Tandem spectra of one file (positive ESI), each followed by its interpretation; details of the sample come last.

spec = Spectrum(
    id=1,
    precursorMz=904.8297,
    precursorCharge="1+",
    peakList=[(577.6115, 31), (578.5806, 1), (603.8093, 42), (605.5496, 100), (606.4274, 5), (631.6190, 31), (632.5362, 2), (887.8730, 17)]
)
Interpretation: C57H110NO6+; most likely C57H106O6 as [M+NH4]+. No structure assigned. It comes off at 1728 s.

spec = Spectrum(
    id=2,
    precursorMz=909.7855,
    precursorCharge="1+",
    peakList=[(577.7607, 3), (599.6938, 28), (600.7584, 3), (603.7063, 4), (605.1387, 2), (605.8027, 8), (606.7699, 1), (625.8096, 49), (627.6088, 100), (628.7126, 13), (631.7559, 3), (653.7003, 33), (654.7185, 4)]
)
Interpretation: Composition C57H106NaO6+; not identified further. A better scan would help confirm this. It comes off at 1728 s.

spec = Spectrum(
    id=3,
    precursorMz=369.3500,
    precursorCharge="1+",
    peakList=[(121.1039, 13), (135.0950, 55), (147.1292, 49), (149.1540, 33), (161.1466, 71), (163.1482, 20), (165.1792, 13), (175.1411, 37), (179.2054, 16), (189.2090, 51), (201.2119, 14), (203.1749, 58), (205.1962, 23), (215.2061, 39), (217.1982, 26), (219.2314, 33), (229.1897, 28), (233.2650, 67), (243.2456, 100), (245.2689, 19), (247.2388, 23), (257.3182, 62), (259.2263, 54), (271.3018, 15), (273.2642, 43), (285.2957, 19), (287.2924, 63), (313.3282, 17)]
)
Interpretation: Ion formula probably C27H45+. A better scan would help confirm this. Some main peaks are unassigned, so the spectrum may be mixed. It comes off at 1730 s.

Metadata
MS platform: LTQ Velos ETD
Method: LC-MS/MS lipidomics, positive mode
Run type: pooled QC
Dataset: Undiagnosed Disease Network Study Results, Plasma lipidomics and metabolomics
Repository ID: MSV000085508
